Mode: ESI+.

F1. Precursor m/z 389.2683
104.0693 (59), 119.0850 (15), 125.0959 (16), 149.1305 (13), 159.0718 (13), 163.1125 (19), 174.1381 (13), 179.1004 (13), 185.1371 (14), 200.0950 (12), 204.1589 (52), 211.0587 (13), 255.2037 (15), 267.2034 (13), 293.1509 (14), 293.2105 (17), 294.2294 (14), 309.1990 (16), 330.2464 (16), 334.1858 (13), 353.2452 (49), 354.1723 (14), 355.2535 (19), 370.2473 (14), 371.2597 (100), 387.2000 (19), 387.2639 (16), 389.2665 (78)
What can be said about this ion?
C24H37O4+; most likely C24H36O4 as [M+H]+. No structure assigned. Much of the strong signal is not assigned to this ion. Elutes at 3.7 min.

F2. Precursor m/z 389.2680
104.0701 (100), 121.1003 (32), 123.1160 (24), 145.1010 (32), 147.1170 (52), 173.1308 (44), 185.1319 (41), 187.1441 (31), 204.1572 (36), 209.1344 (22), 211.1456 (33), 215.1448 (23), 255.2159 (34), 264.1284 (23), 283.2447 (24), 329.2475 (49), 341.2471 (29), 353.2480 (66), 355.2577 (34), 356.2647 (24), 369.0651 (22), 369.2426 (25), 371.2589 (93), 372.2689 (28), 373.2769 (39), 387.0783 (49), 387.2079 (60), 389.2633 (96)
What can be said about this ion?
Precursor loses 2 H2O to 353.2480, C2H4O2 to 329.2475. Low-mass fragments fit 147.1170 C11H15+, 145.1010 C11H13+, 123.1160 C9H15+, 121.1003 C9H13+, 104.0701 C4H10NO2+. Elutes at 3.7 min.

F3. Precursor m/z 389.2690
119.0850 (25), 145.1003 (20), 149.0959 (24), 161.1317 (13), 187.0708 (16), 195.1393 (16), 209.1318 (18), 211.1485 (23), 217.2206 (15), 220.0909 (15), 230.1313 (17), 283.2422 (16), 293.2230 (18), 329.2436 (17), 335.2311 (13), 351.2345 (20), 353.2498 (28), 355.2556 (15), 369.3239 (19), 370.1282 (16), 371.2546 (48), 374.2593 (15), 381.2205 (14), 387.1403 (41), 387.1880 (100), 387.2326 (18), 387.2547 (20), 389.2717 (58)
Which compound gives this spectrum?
Low-mass fragments fit 161.1317 C12H17+, 149.0959 C10H13O+, 145.1003 C11H13+, 119.0850 C9H11+. Elutes at 3.6 min.

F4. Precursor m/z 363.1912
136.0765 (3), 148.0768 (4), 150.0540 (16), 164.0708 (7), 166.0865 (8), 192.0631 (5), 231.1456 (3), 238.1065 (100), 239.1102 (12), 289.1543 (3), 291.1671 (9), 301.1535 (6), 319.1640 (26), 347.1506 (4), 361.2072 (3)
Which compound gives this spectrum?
Best ion formula, uncertain: C19H27N2O5+. Elutes at 3.6 min.
Peak formulas, by exact mass: 319.1640 C17H23N2O4+ (C2H4O lost); 301.1535 C17H21N2O3+ (C2H6O2 lost); 291.1671 C16H23N2O3+ (C3H4O2 lost); 238.1065 C12H16NO4+ (C7H11NO lost); 166.0865 C9H12NO2+ (C10H15NO3 lost); 164.0708 C9H10NO2+ (C10H17NO3 lost); 150.0540 C8H8NO2+

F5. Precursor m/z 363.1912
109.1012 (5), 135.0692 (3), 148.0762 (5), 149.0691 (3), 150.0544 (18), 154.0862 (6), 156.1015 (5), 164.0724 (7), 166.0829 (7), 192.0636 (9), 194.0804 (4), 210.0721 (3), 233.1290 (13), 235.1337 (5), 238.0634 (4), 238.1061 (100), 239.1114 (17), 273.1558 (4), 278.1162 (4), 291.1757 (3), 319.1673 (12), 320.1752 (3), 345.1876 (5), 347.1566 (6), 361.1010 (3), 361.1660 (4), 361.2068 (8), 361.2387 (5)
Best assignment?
Best ion formula, uncertain: C19H27N2O5+. Elutes at 3.7 min.
Peak formulas, by exact mass: 347.1566 C18H23N2O5+ (CH4 lost); 238.1061 C12H16NO4+ (C7H11NO lost); 233.1290 C13H17N2O2+ (C6H10O3 lost); 192.0636 C10H10NO3+ (C9H17NO2 lost); 156.1015 C8H14NO2+; 154.0862 C8H12NO2+; 150.0544 C8H8NO2+; 109.1012 C8H13+

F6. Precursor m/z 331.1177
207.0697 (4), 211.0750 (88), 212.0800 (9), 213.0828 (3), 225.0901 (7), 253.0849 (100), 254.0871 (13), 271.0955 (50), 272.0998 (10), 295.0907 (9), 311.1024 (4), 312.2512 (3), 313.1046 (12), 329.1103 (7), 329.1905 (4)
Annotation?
C18H19O6+; most likely C18H18O6 as [M+H]+. No structure assigned. This scan alone may not settle the call. Elutes at 3.6 min.
Peak formulas, by exact mass: 313.1046 C18H17O5+ (H2O lost); 271.0955 C16H15O4+ (C2H4O2 lost); 253.0849 C16H13O3+ (C2H6O3 lost); 225.0901 C15H13O2+ (C3H6O4 lost); 211.0750 C14H11O2+ (C4H8O4 lost)

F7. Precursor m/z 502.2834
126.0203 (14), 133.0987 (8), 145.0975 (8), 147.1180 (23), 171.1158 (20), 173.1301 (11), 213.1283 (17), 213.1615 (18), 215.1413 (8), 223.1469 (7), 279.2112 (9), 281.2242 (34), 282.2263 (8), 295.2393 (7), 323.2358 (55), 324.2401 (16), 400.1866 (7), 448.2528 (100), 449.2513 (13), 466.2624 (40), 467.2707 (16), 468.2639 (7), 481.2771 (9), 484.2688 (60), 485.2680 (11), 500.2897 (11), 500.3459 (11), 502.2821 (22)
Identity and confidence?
Tentatively CC(CC(=O)NCCS(=O)(=O)O)C1CCC2C3C(O)CC4CC(O)CCC4(C)C3CC(O)C12C or a related isomer (C25H43NO7S, [M+H]+). Elutes at 3.7 min.
Peak formulas, by exact mass: 502.2821 C25H44NO7S+ (precursor); 484.2688 C25H42NO6S+ (H2O lost); 467.2707 C25H41NO5S+•; 466.2624 C25H40NO5S+ (2 H2O lost); 448.2528 C25H38NO4S+ (3 H2O lost); 323.2358 C23H31O+ (C2H13NO6S lost); 295.2393 C22H31+; 279.2112 C18H31S+; 223.1469 C17H19+; 215.1413 C15H19O+; 213.1615 C16H21+; 213.1283 C12H21OS+; 171.1158 C13H15+; 126.0203 C2H8NO3S+

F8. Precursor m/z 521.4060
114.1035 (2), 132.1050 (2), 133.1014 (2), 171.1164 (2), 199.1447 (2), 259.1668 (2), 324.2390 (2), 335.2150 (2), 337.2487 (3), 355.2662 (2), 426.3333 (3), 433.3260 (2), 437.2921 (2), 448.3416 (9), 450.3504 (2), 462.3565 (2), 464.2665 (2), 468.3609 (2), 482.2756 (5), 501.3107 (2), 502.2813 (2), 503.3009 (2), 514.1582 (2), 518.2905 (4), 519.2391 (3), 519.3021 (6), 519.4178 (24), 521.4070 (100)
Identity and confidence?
Low-mass fragments fit 171.1164 C13H15+, 133.1014 C10H13+. Elutes at 3.6 min.

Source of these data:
Sample origin: Mus musculus
Instrument: Bruker impact HD (Q-TOF)
Preparation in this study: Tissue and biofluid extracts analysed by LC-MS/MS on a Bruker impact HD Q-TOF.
Run details: time: embryonic day 17.5; material: feces; treatment: saline (vehicle control)
Project: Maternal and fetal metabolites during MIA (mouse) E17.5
Tags: Microbiome, pregnancy, fetomaternal
MassIVE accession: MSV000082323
